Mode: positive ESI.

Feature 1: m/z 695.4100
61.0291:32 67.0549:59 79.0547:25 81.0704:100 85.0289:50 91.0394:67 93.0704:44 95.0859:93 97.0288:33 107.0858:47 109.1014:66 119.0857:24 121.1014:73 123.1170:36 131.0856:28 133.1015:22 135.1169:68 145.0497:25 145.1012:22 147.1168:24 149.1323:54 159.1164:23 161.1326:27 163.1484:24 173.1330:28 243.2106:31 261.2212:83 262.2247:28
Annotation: By mass alone: 173.1330 C13H17+, 163.1484 C12H19+, 161.1326 C12H17+, 149.1323 C11H17+, 147.1168 C11H15+, 145.1012 C11H13+, 145.0497 C6H9O4+, 131.0856 C10H11+, 123.1170 C9H15+, 119.0857 C9H11+, 109.1014 C8H13+, 107.0858 C8H11+, 97.0288 C5H5O2+, 95.0859 C7H11+, 93.0704 C7H9+, 91.0394 C3H7O3+, 85.0289 C4H5O2+, 81.0704 C6H9+, 79.0547 C6H7+, 67.0549 C5H7+. Observed at 5.2 min.

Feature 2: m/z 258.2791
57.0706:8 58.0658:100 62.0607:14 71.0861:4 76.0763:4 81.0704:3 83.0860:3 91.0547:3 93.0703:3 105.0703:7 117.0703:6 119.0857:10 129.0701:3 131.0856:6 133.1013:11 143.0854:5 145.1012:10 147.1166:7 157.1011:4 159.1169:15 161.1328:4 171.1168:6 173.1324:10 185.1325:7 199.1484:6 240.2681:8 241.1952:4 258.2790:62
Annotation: By mass alone: 62.0607 C2H8NO+. Observed at 5.3 min.

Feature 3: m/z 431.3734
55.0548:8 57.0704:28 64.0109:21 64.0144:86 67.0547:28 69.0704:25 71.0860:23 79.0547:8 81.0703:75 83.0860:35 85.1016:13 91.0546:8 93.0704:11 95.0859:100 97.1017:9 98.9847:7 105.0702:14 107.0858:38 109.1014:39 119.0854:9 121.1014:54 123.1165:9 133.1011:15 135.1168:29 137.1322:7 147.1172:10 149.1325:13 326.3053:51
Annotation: By mass alone: 149.1325 C11H17+, 147.1172 C11H15+, 137.1322 C10H17+, 123.1165 C9H15+, 119.0854 C9H11+, 109.1014 C8H13+, 107.0858 C8H11+, 105.0702 C8H9+, 97.1017 C7H13+, 95.0859 C7H11+, 93.0704 C7H9+, 91.0546 C7H7+, 85.1016 C6H13+, 83.0860 C6H11+, 81.0703 C6H9+, 79.0547 C6H7+, 71.0860 C5H11+, 69.0704 C5H9+, 67.0547 C5H7+, 57.0704 C4H9+, 55.0548 C4H7+. Observed at 5.4 min.

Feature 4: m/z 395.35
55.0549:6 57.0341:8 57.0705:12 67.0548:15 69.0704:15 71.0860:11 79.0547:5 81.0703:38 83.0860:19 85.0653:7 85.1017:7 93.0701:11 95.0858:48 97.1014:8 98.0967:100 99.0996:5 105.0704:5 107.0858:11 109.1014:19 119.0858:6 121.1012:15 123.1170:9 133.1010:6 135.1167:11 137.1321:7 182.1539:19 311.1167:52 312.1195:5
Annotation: By mass alone: 123.1170 C9H15+, 119.0858 C9H11+, 109.1014 C8H13+, 107.0858 C8H11+, 105.0704 C8H9+, 98.0967 C6H12N+, 97.1014 C7H13+, 95.0858 C7H11+, 93.0701 C7H9+, 85.1017 C6H13+, 85.0653 C5H9O+, 83.0860 C6H11+, 81.0703 C6H9+, 79.0547 C6H7+, 71.0860 C5H11+, 69.0704 C5H9+, 67.0548 C5H7+, 57.0341 C3H5O+, 55.0549 C4H7+. Observed at 5.5 min.

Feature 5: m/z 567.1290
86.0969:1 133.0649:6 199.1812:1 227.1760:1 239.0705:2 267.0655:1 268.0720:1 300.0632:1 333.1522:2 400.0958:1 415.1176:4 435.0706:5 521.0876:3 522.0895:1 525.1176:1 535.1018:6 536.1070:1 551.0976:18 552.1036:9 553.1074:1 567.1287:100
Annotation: By mass alone: 86.0969 C5H12N+. Observed at 5.7 min.

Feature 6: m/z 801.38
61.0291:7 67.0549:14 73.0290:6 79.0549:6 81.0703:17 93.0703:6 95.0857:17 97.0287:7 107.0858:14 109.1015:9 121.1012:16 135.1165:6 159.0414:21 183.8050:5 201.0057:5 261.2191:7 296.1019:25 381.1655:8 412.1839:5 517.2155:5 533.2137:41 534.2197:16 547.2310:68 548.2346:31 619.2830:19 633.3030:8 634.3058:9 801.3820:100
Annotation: By mass alone: 109.1015 C8H13+, 107.0858 C8H11+, 97.0287 C5H5O2+, 95.0857 C7H11+, 93.0703 C7H9+, 81.0703 C6H9+, 73.0290 C3H5O2+, 67.0549 C5H7+. Observed at 5.7 min.

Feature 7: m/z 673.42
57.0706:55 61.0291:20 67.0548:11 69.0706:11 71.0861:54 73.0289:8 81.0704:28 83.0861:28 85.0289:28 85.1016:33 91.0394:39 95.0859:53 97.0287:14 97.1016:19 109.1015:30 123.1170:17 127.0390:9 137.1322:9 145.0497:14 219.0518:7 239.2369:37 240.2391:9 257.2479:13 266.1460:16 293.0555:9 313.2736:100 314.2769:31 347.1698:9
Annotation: By mass alone: 145.0497 C6H9O4+, 137.1322 C10H17+, 127.0390 C6H7O3+, 123.1170 C9H15+, 109.1015 C8H13+, 97.1016 C7H13+, 97.0287 C5H5O2+, 95.0859 C7H11+, 91.0394 C3H7O3+, 85.1016 C6H13+, 85.0289 C4H5O2+, 83.0861 C6H11+, 81.0704 C6H9+, 73.0289 C3H5O2+, 71.0861 C5H11+, 67.0548 C5H7+, 61.0291 C2H5O2+. Observed at 6.0 min.

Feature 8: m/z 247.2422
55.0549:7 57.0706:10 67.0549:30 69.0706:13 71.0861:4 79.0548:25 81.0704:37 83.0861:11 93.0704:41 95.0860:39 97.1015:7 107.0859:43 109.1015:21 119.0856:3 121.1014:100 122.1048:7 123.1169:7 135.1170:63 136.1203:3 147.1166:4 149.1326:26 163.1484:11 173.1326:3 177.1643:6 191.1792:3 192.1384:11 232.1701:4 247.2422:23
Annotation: By mass alone: 163.1484 C12H19+, 149.1326 C11H17+, 123.1169 C9H15+, 109.1015 C8H13+, 107.0859 C8H11+, 97.1015 C7H13+, 95.0860 C7H11+, 93.0704 C7H9+, 83.0861 C6H11+, 81.0704 C6H9+, 79.0548 C6H7+, 69.0706 C5H9+. Observed at 6.1 min.

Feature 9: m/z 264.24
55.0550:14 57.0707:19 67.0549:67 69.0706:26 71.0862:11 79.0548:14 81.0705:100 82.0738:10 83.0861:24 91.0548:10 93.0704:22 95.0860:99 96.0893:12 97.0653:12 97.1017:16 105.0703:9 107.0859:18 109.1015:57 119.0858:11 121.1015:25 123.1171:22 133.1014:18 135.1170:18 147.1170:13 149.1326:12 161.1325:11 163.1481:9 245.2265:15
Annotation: Composition C18H31O+; not identified further. Likely class: Fatty Acyls. What was isolated is the M+1 isotope of that ion. (p = 0.92). Observed at 6.2 min.

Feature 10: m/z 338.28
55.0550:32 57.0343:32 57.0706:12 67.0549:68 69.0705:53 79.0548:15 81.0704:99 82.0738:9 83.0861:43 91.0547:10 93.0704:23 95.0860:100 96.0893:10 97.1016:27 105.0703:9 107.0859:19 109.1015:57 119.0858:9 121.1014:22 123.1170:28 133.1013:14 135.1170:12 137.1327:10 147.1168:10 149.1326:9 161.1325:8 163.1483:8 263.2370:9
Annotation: By mass alone: 163.1483 C12H19+, 161.1325 C12H17+, 149.1326 C11H17+, 147.1168 C11H15+, 137.1327 C10H17+, 123.1170 C9H15+, 119.0858 C9H11+, 109.1015 C8H13+, 107.0859 C8H11+, 105.0703 C8H9+, 97.1016 C7H13+, 95.0860 C7H11+, 93.0704 C7H9+, 91.0547 C7H7+, 83.0861 C6H11+, 81.0704 C6H9+, 79.0548 C6H7+, 69.0705 C5H9+, 67.0549 C5H7+. Observed at 6.2 min.

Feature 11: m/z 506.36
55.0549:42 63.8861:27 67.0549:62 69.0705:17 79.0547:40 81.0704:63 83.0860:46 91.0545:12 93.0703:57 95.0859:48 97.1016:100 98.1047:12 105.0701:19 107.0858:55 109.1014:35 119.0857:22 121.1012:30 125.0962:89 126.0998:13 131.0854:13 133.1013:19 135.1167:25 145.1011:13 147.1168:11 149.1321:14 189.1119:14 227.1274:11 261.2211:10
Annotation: By mass alone: 147.1168 C11H15+, 145.1011 C11H13+, 131.0854 C10H11+, 125.0962 C8H13O+, 119.0857 C9H11+, 109.1014 C8H13+, 107.0858 C8H11+, 105.0701 C8H9+, 97.1016 C7H13+, 95.0859 C7H11+, 93.0703 C7H9+, 91.0545 C7H7+, 83.0860 C6H11+, 81.0704 C6H9+, 79.0547 C6H7+, 69.0705 C5H9+, 67.0549 C5H7+. Observed at 6.3 min.

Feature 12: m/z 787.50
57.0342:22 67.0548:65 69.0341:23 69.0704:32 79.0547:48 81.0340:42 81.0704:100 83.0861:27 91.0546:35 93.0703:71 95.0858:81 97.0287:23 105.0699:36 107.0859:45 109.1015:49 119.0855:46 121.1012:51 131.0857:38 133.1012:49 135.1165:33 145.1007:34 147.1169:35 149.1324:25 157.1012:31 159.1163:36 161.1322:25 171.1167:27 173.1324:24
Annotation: By mass alone: 173.1324 C13H17+, 171.1167 C13H15+, 161.1322 C12H17+, 157.1012 C12H13+, 149.1324 C11H17+, 147.1169 C11H15+, 131.0857 C10H11+, 119.0855 C9H11+, 109.1015 C8H13+, 107.0859 C8H11+, 105.0699 C8H9+, 97.0287 C5H5O2+, 95.0858 C7H11+, 93.0703 C7H9+, 91.0546 C7H7+, 83.0861 C6H11+, 81.0704 C6H9+, 81.0340 C5H5O+, 79.0547 C6H7+, 69.0704 C5H9+, 69.0341 C4H5O+, 67.0548 C5H7+. Commonly read as 91.0546 (benzyl or tropylium), though other structures fit. Observed at 6.3 min.

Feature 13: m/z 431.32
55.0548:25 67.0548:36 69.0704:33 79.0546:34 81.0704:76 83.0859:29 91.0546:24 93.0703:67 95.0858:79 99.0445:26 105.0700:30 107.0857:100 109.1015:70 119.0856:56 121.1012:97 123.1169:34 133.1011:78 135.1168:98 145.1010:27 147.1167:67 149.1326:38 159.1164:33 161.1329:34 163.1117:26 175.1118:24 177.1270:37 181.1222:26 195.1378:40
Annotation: By mass alone: 163.1117 C11H15O+, 161.1329 C12H17+, 149.1326 C11H17+, 147.1167 C11H15+, 145.1010 C11H13+, 123.1169 C9H15+, 119.0856 C9H11+, 109.1015 C8H13+, 107.0857 C8H11+, 105.0700 C8H9+, 99.0445 C5H7O2+, 95.0858 C7H11+, 93.0703 C7H9+, 91.0546 C7H7+, 83.0859 C6H11+, 81.0704 C6H9+, 79.0546 C6H7+, 69.0704 C5H9+, 67.0548 C5H7+, 55.0548 C4H7+. Commonly read as 91.0546 (benzyl or tropylium), though other structures fit. Observed at 6.3 min.

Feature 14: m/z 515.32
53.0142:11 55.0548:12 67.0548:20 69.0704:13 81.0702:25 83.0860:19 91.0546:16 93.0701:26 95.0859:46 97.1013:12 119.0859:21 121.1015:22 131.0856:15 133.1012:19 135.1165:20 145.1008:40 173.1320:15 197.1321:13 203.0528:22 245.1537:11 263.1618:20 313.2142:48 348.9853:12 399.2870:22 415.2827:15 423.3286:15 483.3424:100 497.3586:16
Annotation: By mass alone: 131.0856 C10H11+, 119.0859 C9H11+, 97.1013 C7H13+, 95.0859 C7H11+, 93.0701 C7H9+, 91.0546 C7H7+, 83.0860 C6H11+, 81.0702 C6H9+, 69.0704 C5H9+, 67.0548 C5H7+, 55.0548 C4H7+. Commonly read as 91.0546 (benzyl or tropylium), though other structures fit. Observed at 6.4 min.

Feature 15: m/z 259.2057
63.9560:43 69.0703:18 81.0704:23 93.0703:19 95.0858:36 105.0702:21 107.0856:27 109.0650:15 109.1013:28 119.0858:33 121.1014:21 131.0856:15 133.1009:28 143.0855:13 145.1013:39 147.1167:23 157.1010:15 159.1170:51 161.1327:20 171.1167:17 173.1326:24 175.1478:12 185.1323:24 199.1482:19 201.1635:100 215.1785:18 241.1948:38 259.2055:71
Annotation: By mass alone: 173.1326 C13H17+, 171.1167 C13H15+, 161.1327 C12H17+, 159.1170 C12H15+, 157.1010 C12H13+, 147.1167 C11H15+, 145.1013 C11H13+, 143.0855 C11H11+, 131.0856 C10H11+, 119.0858 C9H11+, 109.1013 C8H13+, 109.0650 C7H9O+, 107.0856 C8H11+, 105.0702 C8H9+, 95.0858 C7H11+, 93.0703 C7H9+, 81.0704 C6H9+, 69.0703 C5H9+. Observed at 6.5 min.

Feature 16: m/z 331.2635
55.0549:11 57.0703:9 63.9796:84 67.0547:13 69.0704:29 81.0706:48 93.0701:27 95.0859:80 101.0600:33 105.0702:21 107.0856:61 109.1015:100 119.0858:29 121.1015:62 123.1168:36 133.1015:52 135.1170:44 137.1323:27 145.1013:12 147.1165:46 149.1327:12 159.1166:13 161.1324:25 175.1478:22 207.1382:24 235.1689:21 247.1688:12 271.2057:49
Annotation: By mass alone: 161.1324 C12H17+, 159.1166 C12H15+, 149.1327 C11H17+, 147.1165 C11H15+, 145.1013 C11H13+, 137.1323 C10H17+, 123.1168 C9H15+, 119.0858 C9H11+, 109.1015 C8H13+, 107.0856 C8H11+, 105.0702 C8H9+, 101.0600 C5H9O2+, 95.0859 C7H11+, 93.0701 C7H9+, 81.0706 C6H9+, 69.0704 C5H9+, 67.0547 C5H7+, 57.0703 C4H9+. Observed at 6.5 min.

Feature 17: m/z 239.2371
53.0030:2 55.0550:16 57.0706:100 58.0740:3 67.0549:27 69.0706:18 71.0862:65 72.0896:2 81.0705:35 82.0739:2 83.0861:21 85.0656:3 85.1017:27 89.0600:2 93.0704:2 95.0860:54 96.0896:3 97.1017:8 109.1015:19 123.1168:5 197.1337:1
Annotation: By mass alone: 109.1015 C8H13+, 97.1017 C7H13+, 95.0860 C7H11+, 85.1017 C6H13+, 83.0861 C6H11+, 81.0705 C6H9+, 71.0862 C5H11+, 69.0706 C5H9+. Observed at 6.5 min.

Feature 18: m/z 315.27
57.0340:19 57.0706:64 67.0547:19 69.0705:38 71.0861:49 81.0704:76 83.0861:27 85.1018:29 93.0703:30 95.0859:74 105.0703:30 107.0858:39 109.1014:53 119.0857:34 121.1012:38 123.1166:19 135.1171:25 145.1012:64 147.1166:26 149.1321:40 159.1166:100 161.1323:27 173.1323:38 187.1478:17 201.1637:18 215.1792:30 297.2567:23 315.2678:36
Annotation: By mass alone: 173.1323 C13H17+, 161.1323 C12H17+, 159.1166 C12H15+, 147.1166 C11H15+, 145.1012 C11H13+, 119.0857 C9H11+, 109.1014 C8H13+, 107.0858 C8H11+, 105.0703 C8H9+, 95.0859 C7H11+, 93.0703 C7H9+, 85.1018 C6H13+, 83.0861 C6H11+, 81.0704 C6H9+, 71.0861 C5H11+, 69.0705 C5H9+, 67.0547 C5H7+, 57.0340 C3H5O+. Observed at 6.6 min.

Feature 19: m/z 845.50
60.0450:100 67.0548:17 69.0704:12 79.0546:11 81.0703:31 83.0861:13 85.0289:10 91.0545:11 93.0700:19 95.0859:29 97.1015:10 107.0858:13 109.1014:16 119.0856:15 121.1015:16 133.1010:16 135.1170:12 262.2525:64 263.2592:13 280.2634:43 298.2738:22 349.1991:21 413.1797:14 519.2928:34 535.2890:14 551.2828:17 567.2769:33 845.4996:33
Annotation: By mass alone: 119.0856 C9H11+, 109.1014 C8H13+, 107.0858 C8H11+, 97.1015 C7H13+, 95.0859 C7H11+, 93.0700 C7H9+, 91.0545 C7H7+, 85.0289 C4H5O2+, 83.0861 C6H11+, 81.0703 C6H9+, 79.0546 C6H7+, 69.0704 C5H9+, 67.0548 C5H7+, 60.0450 C2H6NO+. Observed at 6.7 min.

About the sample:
Sample origin: Euphorbiaceae
Acquired on: Q-Exactive Plus
Preparation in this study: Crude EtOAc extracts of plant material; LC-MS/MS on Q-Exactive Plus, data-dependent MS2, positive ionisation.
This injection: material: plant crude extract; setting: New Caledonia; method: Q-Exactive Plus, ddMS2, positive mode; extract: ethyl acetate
Project: New Caledonian Euphorbiaceae part2
MassIVE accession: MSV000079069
